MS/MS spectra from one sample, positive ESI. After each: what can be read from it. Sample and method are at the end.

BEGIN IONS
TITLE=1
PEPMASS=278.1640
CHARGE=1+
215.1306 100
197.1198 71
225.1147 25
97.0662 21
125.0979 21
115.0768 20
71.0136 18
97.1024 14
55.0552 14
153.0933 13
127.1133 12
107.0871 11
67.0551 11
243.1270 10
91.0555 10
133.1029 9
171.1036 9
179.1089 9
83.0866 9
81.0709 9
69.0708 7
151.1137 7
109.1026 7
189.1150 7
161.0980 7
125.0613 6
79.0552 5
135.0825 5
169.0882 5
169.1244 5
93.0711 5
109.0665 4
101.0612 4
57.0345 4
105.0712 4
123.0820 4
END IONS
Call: Losses from the precursor: H2O + NH3 to 243.1270. Fragments with one fitting formula: 97.1024 C7H13+, 91.0555 C7H7+, 83.0866 C6H11+, 81.0709 C6H9+, 79.0552 C6H7+, 71.0136 C3H3O2+, 69.0708 C5H9+, 67.0551 C5H7+, 55.0552 C4H7+. No confident formula. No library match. RT 4.4 min.

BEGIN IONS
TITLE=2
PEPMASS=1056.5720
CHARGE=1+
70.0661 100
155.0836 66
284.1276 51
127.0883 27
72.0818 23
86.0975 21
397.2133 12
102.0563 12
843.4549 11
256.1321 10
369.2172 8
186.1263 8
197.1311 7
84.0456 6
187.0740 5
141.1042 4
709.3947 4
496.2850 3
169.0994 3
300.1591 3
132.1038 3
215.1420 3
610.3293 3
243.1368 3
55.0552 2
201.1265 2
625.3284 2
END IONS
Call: Fragments with one fitting formula: 86.0975 C5H12N+, 84.0456 C4H6NO+, 72.0818 C4H10N+, 70.0661 C4H8N+. Possible markers: 86.0975 (leucine or isoleucine immonium), 70.0661 (proline immonium). No confident formula. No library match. RT 4.5 min.

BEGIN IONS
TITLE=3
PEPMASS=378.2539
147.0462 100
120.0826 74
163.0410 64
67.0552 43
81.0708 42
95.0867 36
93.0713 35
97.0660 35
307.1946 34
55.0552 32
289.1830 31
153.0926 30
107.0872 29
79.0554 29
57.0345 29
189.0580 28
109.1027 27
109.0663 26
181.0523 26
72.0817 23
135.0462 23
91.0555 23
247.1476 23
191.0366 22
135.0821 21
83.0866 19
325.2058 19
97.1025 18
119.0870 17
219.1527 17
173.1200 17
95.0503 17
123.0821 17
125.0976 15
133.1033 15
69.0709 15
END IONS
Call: Fragments with one fitting formula: 97.1025 C7H13+, 97.0660 C6H9O+, 95.0867 C7H11+, 95.0503 C6H7O+, 83.0866 C6H11+, 81.0708 C6H9+, 79.0554 C6H7+, 72.0817 C4H10N+, 69.0709 C5H9+, 67.0552 C5H7+, 57.0345 C3H5O+, 55.0552 C4H7+. No confident formula. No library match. RT 4.5 min.

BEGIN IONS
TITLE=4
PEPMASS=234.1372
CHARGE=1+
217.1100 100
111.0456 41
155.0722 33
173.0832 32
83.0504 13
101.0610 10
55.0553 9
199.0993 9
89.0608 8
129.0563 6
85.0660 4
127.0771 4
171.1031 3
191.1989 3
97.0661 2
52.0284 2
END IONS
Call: Losses from the precursor: NH3 to 217.1100. Fragments with one fitting formula: 83.0504 C5H7O+, 55.0553 C4H7+. No confident formula. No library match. RT 4.5 min.

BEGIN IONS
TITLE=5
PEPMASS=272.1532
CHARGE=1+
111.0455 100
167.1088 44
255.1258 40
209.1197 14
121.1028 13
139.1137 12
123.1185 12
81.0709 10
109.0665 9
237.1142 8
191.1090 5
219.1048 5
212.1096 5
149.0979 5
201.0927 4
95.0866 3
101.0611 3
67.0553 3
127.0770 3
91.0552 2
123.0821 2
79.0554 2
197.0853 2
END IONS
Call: Losses from the precursor: NH3 to 255.1258. Fragments with one fitting formula: 81.0709 C6H9+. No confident formula. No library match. RT 4.5 min.

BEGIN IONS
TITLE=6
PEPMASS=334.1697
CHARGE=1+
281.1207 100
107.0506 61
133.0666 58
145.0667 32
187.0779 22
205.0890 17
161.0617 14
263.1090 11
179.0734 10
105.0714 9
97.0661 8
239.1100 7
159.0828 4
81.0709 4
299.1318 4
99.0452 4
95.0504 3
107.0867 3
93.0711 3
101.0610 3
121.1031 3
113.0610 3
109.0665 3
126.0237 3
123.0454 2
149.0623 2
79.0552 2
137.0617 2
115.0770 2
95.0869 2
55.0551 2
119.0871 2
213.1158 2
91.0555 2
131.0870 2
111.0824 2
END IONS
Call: Best ion formula, uncertain: C15H28NO5S+. This spectrum alone may not be enough to confirm it. RT 4.5 min.

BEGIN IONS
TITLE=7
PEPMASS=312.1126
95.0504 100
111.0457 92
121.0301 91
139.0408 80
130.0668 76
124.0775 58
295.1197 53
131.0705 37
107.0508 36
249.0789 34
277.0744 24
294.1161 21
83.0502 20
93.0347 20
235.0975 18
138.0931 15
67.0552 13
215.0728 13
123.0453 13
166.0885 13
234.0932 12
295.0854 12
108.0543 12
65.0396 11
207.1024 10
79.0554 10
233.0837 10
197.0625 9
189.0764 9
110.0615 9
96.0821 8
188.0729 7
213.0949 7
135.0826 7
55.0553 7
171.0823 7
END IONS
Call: Losses from the precursor: NH3 to 295.0854, H2O + NH3 to 277.0744. Fragments with one fitting formula: 123.0453 C7H7O2+, 95.0504 C6H7O+, 93.0347 C6H5O+, 83.0502 C5H7O+, 79.0554 C6H7+, 67.0552 C5H7+, 65.0396 C5H5+, 55.0553 C4H7+. No confident formula. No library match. RT 4.6 min.

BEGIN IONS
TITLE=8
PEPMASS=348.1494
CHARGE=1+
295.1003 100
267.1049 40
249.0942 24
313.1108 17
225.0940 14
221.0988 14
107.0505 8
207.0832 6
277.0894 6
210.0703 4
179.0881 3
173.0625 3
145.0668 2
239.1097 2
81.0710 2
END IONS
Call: Losses from the precursor: H2O + NH3 to 313.1108. No confident formula. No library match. RT 4.6 min.

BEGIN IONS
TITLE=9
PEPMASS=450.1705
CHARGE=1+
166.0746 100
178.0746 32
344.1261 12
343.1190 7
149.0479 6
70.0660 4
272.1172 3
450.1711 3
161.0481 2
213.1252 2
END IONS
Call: No confident formula. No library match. RT 4.4 min.

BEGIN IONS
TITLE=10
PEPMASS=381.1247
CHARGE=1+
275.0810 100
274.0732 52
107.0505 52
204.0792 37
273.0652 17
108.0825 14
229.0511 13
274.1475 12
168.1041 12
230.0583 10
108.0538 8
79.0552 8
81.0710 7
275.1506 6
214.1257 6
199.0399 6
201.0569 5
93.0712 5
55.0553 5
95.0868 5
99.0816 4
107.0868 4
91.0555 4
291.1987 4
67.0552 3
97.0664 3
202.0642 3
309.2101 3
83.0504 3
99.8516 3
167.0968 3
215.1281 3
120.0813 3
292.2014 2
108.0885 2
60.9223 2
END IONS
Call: Fragments with one fitting formula: 81.0710 C6H9+, 79.0552 C6H7+. Ranked ion formulas (unconfirmed): C21H18FN2O4+ (score 0.20, explains 91%). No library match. RT 4.5 min.

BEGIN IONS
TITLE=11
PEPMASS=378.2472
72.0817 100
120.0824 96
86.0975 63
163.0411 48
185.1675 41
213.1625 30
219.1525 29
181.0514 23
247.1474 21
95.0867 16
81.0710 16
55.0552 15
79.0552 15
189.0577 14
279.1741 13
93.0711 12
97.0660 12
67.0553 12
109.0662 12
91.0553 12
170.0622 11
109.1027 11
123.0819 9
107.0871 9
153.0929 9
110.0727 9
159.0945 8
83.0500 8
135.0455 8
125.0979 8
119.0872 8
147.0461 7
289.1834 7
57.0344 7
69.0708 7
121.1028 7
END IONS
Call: Best ion formula, uncertain: C18H36NO7+. A better scan would help confirm this. RT 4.5 min.

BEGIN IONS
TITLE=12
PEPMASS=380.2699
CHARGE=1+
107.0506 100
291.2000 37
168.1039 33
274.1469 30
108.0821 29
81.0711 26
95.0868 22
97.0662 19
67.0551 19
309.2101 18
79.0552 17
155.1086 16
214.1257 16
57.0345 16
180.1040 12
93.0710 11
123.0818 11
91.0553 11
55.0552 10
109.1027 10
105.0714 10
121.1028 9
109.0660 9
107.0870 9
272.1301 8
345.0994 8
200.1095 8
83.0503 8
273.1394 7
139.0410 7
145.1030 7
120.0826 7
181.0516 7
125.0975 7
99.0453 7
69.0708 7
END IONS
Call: Fragments with one fitting formula: 109.0660 C7H9O+, 95.0868 C7H11+, 93.0710 C7H9+, 91.0553 C7H7+, 83.0503 C5H7O+, 81.0711 C6H9+, 79.0552 C6H7+, 69.0708 C5H9+, 67.0551 C5H7+, 57.0345 C3H5O+, 55.0552 C4H7+. No confident formula. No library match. RT 4.4 min.

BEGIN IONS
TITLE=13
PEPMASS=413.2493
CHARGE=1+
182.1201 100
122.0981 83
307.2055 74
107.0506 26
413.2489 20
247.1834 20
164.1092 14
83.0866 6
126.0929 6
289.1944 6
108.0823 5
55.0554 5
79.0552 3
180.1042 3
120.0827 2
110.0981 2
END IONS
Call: Fragments with one fitting formula: 83.0866 C6H11+, 55.0554 C4H7+. No confident formula. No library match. RT 4.5 min.

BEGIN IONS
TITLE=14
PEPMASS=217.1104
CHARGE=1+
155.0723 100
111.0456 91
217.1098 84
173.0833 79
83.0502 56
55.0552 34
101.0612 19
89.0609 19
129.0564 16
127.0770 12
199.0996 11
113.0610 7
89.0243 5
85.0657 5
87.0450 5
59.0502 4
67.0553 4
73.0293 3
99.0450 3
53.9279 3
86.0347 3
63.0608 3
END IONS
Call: Losses from the precursor: H2O to 199.0996. Fragments with one fitting formula: 83.0502 C5H7O+, 55.0552 C4H7+. No confident formula. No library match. RT 4.5 min.

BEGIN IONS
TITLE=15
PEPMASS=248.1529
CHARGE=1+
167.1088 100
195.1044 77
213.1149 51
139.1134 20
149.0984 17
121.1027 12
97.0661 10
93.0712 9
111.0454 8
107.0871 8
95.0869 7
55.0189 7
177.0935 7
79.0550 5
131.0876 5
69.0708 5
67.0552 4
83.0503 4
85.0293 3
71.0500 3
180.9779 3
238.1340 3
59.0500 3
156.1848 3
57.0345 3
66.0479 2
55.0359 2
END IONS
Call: Losses from the precursor: H2O + NH3 to 213.1149. Fragments with one fitting formula: 55.0189 C3H3O+. No confident formula. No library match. RT 4.4 min.

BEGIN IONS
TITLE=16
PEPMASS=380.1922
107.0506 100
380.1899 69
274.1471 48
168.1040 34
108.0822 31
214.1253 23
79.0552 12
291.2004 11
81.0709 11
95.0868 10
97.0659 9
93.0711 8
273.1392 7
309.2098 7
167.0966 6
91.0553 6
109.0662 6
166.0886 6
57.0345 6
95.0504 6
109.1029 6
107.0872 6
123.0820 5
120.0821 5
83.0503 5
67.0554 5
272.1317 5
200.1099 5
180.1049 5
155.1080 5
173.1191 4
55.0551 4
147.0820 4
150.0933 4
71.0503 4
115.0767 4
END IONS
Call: Composition C16H30NO9+; not identified further. A better scan would help confirm this. RT 4.4 min.

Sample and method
Source: Mus musculus
MS platform: Q Exactive
Study: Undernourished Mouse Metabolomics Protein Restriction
